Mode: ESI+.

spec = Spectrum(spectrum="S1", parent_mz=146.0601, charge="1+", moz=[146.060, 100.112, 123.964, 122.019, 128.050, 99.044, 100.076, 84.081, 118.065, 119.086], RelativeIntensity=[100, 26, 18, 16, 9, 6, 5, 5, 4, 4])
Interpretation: Tentative composition C9H8NO+. Eluted at 145 s.

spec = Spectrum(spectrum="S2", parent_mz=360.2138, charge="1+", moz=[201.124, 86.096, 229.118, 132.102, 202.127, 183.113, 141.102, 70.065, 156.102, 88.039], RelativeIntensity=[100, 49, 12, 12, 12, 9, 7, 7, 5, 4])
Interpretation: [M+H]+ of C16H29N3O6; a weak lead is Leu-Asp-Ile, CCC(C)C(NC(=O)C(CC(=O)O)NC(=O)C(N)CC(C)C)C(=O)O or something close to it. (p = 0.50). Eluted at 158 s.
Peak formulas, by exact mass: 70.065: C4H8N+; 86.096: C5H12N+; 88.039: C3H6NO2+; 132.102: C6H14NO2+; 141.102: C7H13N2O+; 156.102: C8H14NO2+; 183.113: C9H15N2O2+; 201.124: C9H17N2O3+; 229.118: C10H17N2O4+
Candidates for C16H29N3O6 [M+H]+, with the chance of each: Ile-Asp-Ile, CCC(C)C(N)C(=O)NC(CC(=O)O)C(=O)NC(C(=O)O)C(C)CC: 0.13; Leu-Asp-Ile, CCC(C)C(NC(=O)C(CC(=O)O)NC(=O)C(N)CC(C)C)C(=O)O: 0.08; Ile-Asp-Leu, CCC(C)C(N)C(=O)NC(CC(=O)O)C(=O)NC(CC(C)C)C(=O)O: 0.06; Leu-Asp-Leu, CC(C)CC(N)C(=O)NC(CC(=O)O)C(=O)NC(CC(C)C)C(=O)O: 0.06; not listed: 0.67

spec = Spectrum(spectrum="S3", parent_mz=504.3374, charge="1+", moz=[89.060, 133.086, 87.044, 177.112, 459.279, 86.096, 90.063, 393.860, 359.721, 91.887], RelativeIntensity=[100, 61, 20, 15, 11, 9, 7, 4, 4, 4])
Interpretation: [M+NH4]+ of C22H46O11; best candidate, uncertain: CCOCCOCCOCCOCCOCCOCCOCCOCCOCCOCCO. (p = 0.61). Eluted at 157 s.
Peak formulas, by exact mass: 87.044: C4H7O2+; 89.060: C4H9O2+; 133.086: C6H13O3+; 177.112: C8H17O4+; 459.279: C20H43O11+
Candidates for C22H46O11 [M+NH4]+, with the chance of each: CCOCCOCCOCCOCCOCCOCCOCCOCCOCCOCCO: 0.61; OCCOCCOCCOCCOCCCCOCCOCCOCCOCCOCCO: 0.03; not listed: 0.36

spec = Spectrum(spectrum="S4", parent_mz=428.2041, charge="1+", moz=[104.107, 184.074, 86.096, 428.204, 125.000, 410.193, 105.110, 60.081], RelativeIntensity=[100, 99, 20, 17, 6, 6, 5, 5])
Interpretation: Probably LPC 9:1;O2, C17H34NO9P, as [M+H]+. (p = 0.78). Eluted at 155 s.
Peak formulas, by exact mass: 60.081: C3H10N+; 86.096: C5H12N+; 104.107: C5H14NO+; 125.000: C2H6O4P+; 184.074: C5H15NO4P+; 410.193: C17H33NO8P+; 428.204: C17H35NO9P+ precursor

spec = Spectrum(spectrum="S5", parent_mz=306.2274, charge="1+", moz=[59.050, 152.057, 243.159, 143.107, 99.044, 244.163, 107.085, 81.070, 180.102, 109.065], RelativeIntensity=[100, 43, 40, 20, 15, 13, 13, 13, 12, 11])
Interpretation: Likely formula C15H28O5 ([M+NH4]+, ion C15H32NO5+). (p = 0.71). Eluted at 164 s.
Peak formulas, by exact mass: 59.050: C3H7O+; 81.070: C6H9+; 99.044: C5H7O2+; 107.085: C8H11+; 109.065: C7H9O+; 143.107: C8H15O2+; 243.159: C13H23O4+

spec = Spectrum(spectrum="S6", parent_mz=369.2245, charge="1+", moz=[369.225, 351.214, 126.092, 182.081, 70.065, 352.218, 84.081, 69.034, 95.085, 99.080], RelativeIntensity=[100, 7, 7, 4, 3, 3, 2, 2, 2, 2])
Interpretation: Neutral losses: H2O to 351.214. Fragments with one fitting formula: 126.092 C7H12NO+, 99.080 C6H11O+, 95.085 C7H11+, 84.081 C5H10N+, 70.065 C4H8N+, 69.034 C4H5O+. Eluted at 163 s.

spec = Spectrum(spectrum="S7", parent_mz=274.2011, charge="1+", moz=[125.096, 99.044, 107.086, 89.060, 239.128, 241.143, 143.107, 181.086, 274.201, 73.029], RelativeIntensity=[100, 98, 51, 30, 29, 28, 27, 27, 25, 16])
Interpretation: Likely formula C14H24O4 ([M+NH4]+, ion C14H28NO4+). (p = 0.78). Eluted at 162 s.
Peak formulas, by exact mass: 73.029: C3H5O2+; 99.044: C5H7O2+; 107.086: C8H11+; 125.096: C8H13O+; 143.107: C8H15O2+; 274.201: C14H28NO4+ precursor

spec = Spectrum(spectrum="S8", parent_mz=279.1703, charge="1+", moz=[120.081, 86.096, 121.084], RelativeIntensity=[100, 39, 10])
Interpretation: [M+H]+ of C15H22N2O3; a weak lead is H-Phe-Leu-OH, CC(C)CC(NC(=O)C(N)Cc1ccccc1)C(=O)O or something close to it. Class: Carboxylic acids and derivatives. (p = 0.55). Eluted at 155 s.
Peak formulas, by exact mass: 86.096: C5H12N+; 120.081: C8H10N+

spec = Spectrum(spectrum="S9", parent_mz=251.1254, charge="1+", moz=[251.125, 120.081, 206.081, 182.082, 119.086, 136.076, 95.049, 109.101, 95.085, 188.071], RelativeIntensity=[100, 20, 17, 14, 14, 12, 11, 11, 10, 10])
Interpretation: Fragments with one fitting formula: 120.081 C8H10N+, 109.101 C8H13+, 95.085 C7H11+, 95.049 C6H7O+. Eluted at 154 s.

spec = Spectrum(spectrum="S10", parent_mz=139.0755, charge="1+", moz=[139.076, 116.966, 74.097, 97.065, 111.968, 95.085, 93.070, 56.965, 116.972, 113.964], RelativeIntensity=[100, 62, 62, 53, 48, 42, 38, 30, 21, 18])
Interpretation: Tentative composition C8H11O2+. This ion alone may not settle the call. Eluted at 159 s.

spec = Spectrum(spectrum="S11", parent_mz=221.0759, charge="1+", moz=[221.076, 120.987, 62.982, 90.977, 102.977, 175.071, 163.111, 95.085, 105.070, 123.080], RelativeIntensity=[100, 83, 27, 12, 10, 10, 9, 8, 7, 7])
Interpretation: Neutral losses: CH2O2 to 175.071. Fragments with one fitting formula: 105.070 C8H9+, 95.085 C7H11+. Eluted at 162 s.

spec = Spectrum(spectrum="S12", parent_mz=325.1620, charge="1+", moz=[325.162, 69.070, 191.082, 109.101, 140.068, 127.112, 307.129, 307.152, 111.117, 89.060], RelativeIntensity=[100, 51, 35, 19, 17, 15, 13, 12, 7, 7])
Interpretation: Likely formula C15H26O6 ([M+Na]+, ion C15H26NaO6+). This ion alone may not settle the call. (p = 0.85). Eluted at 145 s.
Peak formulas, by exact mass: 69.070: C5H9+; 89.060: C4H9O2+; 109.101: C8H13+; 111.117: C8H15+; 127.112: C8H15O+; 307.152: C15H24NaO5+; 325.162: C15H26NaO6+ precursor

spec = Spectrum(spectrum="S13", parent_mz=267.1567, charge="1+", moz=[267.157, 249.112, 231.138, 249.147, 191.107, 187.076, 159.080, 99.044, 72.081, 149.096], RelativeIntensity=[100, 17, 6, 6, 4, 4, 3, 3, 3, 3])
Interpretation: Likely formula C13H24O4 ([M+Na]+, ion C13H24NaO4+). This scan alone may not settle the call. (p = 0.75). Eluted at 160 s.
Peak formulas, by exact mass: 99.044: C5H7O2+; 149.096: C10H13O+; 249.147: C13H22NaO3+; 267.157: C13H24NaO4+ precursor

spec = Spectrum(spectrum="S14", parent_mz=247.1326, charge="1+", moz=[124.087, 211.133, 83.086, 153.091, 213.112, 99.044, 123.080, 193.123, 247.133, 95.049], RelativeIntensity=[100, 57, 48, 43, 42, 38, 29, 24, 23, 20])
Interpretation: Composition C15H19O3+; not identified further. (p = 0.99). Eluted at 150 s.
Peak formulas, by exact mass: 83.086: C6H11+; 95.049: C6H7O+; 99.044: C5H7O2+; 123.080: C8H11O+; 153.091: C9H13O2+; 193.123: C12H17O2+; 247.133: C15H19O3+ precursor

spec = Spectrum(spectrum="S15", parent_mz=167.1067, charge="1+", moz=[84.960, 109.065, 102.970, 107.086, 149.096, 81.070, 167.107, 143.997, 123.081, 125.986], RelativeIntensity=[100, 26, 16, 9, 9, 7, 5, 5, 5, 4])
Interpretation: Likely formula C10H14O2 ([M+H]+, ion C10H15O2+). Some main peaks are unassigned, so the spectrum may be mixed. Eluted at 157 s.

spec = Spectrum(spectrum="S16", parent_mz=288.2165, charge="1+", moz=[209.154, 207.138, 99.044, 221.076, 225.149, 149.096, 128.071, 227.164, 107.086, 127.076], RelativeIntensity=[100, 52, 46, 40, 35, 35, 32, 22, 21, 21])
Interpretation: Tentative composition C15H30NO4+. (p = 0.56). Eluted at 161 s.
Peak formulas, by exact mass: 99.044: C5H7O2+; 107.086: C8H11+; 127.076: C7H11O2+; 128.071: C6H10NO2+; 149.096: C10H13O+; 207.138: C13H19O2+; 209.154: C13H21O2+; 225.149: C13H21O3+; 227.164: C13H23O3+

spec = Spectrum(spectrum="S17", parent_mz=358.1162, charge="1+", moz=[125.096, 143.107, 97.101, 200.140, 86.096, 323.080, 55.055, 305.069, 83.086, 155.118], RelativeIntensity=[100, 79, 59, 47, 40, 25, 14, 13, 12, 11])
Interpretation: Tentative composition C12H24NO9S+. This ion alone may not settle the call. (p = 0.75). Eluted at 147 s.
Peak formulas, by exact mass: 55.055: C4H7+; 83.086: C6H11+; 97.101: C7H13+; 125.096: C8H13O+; 143.107: C8H15O2+; 305.069: C12H17O7S+; 323.080: C12H19O8S+

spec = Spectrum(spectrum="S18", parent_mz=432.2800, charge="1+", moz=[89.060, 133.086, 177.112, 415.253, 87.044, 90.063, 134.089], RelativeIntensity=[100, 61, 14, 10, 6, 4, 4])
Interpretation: [M+NH4]+ of C18H38O10, probably Nonaethylene glycol, OCCOCCOCCOCCOCCOCCOCCOCCOCCO. (p = 0.88). Eluted at 150 s.
Peak formulas, by exact mass: 87.044: C4H7O2+; 89.060: C4H9O2+ (*CCOCCO); 133.086: C6H13O3+ (*CCOCCOCCO); 177.112: C8H17O4+ (*CCOCCOCCOCCO); 415.253: C18H39O10+
Candidates for C18H38O10 [M+NH4]+, with the chance of each: Nonaethylene glycol, OCCOCCOCCOCCOCCOCCOCCOCCOCCO: 0.88; not listed: 0.12

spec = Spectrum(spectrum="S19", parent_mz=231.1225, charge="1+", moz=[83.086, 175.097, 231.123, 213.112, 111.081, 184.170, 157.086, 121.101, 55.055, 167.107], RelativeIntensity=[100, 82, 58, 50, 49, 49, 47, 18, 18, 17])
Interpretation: Neutral losses: H2O to 213.112, CH2O2 + H2O to 167.107. Fragments with one fitting formula: 157.086 C8H13O3+, 121.101 C9H13+, 111.081 C7H11O+, 83.086 C6H11+, 55.055 C4H7+. Eluted at 156 s.

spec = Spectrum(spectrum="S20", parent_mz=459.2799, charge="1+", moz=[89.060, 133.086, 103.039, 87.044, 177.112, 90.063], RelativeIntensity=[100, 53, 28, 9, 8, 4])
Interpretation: [M+H]+ of C20H42O11, probably decaethylene glycol, OCCOCCOCCOCCOCCOCCOCCOCCOCCOCCO. (p = 0.79). Eluted at 156 s.
Peak formulas, by exact mass: 87.044: C4H7O2+; 89.060: C4H9O2+ (*CCOCCO); 103.039: C4H7O3+; 133.086: C6H13O3+ (*CCOCCOCCO); 177.112: C8H17O4+ (*CCOCCOCCOCCO)
Candidates for C20H42O11 [M+H]+, with the chance of each: decaethylene glycol, OCCOCCOCCOCCOCCOCCOCCOCCOCCOCCO: 0.79; not listed: 0.21

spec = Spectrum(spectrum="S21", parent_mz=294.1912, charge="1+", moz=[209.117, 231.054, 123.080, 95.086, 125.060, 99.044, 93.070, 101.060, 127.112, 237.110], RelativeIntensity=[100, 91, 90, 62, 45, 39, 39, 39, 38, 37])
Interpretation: Tentative composition C13H28NO6+. This scan alone may not settle the call. (p = 0.81). Eluted at 158 s.
Peak formulas, by exact mass: 93.070: C7H9+; 95.086: C7H11+; 99.044: C5H7O2+; 101.060: C5H9O2+; 123.080: C8H11O+; 125.060: C7H9O2+; 127.112: C8H15O+; 209.117: C12H17O3+

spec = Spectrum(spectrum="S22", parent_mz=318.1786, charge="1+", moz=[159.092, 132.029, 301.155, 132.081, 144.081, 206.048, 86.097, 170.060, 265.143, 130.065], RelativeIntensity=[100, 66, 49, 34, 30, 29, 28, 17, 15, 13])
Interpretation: Fragments with one fitting formula: 132.081 C9H10N+, 86.097 C5H12N+. Eluted at 162 s.

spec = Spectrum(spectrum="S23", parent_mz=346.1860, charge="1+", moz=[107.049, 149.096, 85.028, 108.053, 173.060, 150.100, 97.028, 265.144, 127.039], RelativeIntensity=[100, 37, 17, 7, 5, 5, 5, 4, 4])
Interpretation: [M+NH4]+ of C16H24O7; a weak lead is Rhododendrin, CC(CCc1ccc(O)cc1)OC1OC(CO)C(O)C(O)C1O or something close to it. (p = 0.68). Eluted at 151 s.
Peak formulas, by exact mass: 85.028: C4H5O2+; 97.028: C5H5O2+; 107.049: C7H7O+; 127.039: C6H7O3+; 149.096: C10H13O+; 173.060: C11H9O2+; 265.144: C15H21O4+
Candidates for C16H24O7 [M+NH4]+, with the chance of each: Rhododendrin, CC(CCc1ccc(O)cc1)OC1OC(CO)C(O)C(O)C1O: 0.68; CC(O)CCc1ccc(OC2OC(CO)C(O)C(O)C2O)cc1: 0.06; not listed: 0.26

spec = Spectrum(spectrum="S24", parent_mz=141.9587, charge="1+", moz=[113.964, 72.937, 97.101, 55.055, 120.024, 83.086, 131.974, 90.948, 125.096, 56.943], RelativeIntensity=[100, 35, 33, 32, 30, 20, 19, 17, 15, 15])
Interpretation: Probably not a sample metabolite as such: iron adduct ion, FeC3H4NO2+. (p = 0.97). Eluted at 162 s.

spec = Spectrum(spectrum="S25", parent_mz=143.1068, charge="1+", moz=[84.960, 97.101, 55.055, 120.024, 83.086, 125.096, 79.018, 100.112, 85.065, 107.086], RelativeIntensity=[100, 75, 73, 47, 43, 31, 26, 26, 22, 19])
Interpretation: Likely formula C8H14O2 ([M+H]+, ion C8H15O2+). (p = 0.91). Eluted at 161 s.
Peak formulas, by exact mass: 55.055: C4H7+; 83.086: C6H11+; 85.065: C5H9O+; 97.101: C7H13+; 107.086: C8H11+; 125.096: C8H13O+
Candidates for C8H14O2 [M+H]+, with the chance of each: CCCC1CCCC(=O)O1: 0.11; not listed: 0.89

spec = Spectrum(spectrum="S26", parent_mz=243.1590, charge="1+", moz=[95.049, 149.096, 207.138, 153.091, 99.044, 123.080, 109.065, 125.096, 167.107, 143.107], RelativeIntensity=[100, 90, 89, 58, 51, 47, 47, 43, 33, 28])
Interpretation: Neutral losses: 2 H2O to 207.138. Fragments with one fitting formula: 167.107 C10H15O2+, 143.107 C8H15O2+, 125.096 C8H13O+, 123.080 C8H11O+, 109.065 C7H9O+, 99.044 C5H7O2+, 95.049 C6H7O+. Eluted at 146 s.

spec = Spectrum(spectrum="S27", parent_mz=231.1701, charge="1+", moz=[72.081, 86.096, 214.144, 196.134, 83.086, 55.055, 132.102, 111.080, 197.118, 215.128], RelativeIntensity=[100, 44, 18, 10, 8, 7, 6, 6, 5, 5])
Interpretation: Likely formula C11H22N2O3 ([M+H]+, ion C11H23N2O3+). Class: Carboxylic acids and derivatives. (p = 0.97). Eluted at 152 s.
Peak formulas, by exact mass: 55.055: C4H7+; 72.081: C4H10N+; 83.086: C6H11+; 86.096: C5H12N+; 111.080: C7H11O+; 132.102: C6H14NO2+; 196.134: C11H18NO2+; 214.144: C11H20NO3+
Candidates for C11H22N2O3 [M+H]+, with the chance of each: Valylleucine, CC(C)CC(NC(=O)C(N)C(C)C)C(=O)O: 0.17; ValylIsoleucine, CCC(C)C(NC(=O)C(N)C(C)C)C(=O)O: 0.11; not listed: 0.72

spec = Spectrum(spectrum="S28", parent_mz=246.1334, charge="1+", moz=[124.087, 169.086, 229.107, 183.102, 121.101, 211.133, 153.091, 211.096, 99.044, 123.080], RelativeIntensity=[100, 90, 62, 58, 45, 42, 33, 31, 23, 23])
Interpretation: Likely formula C11H16O5 ([M+NH4]+, ion C11H20NO5+). (p = 0.92). Eluted at 154 s.
Peak formulas, by exact mass: 99.044: C5H7O2+; 121.101: C9H13+; 123.080: C8H11O+; 153.091: C9H13O2+; 169.086: C9H13O3+; 183.102: C10H15O3+; 211.096: C11H15O4+; 229.107: C11H17O5+

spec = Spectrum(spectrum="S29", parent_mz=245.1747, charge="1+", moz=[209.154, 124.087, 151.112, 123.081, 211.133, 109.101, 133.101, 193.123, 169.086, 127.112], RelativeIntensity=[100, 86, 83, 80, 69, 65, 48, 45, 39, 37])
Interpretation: Neutral losses: 2 H2O to 209.154. Fragments with one fitting formula: 127.112 C8H15O+, 124.087 C6H10N3+, 109.101 C8H13+. Eluted at 163 s.

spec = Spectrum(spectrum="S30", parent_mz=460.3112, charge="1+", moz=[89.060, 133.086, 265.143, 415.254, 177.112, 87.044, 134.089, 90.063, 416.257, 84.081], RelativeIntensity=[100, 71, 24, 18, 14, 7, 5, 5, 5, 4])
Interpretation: [M+NH4]+ of C20H42O10; best candidate, uncertain: PEG-10EO, CCOCCOCCOCCOCCOCCOCCOCCOCCOCCO. (p = 0.52). Eluted at 151 s.
Peak formulas, by exact mass: 87.044: C4H7O2+; 89.060: C4H9O2+; 133.086: C6H13O3+; 177.112: C8H17O4+; 415.254: C18H39O10+
Candidates for C20H42O10 [M+NH4]+, with the chance of each: PEG-10EO, CCOCCOCCOCCOCCOCCOCCOCCOCCOCCO: 0.52; not listed: 0.48

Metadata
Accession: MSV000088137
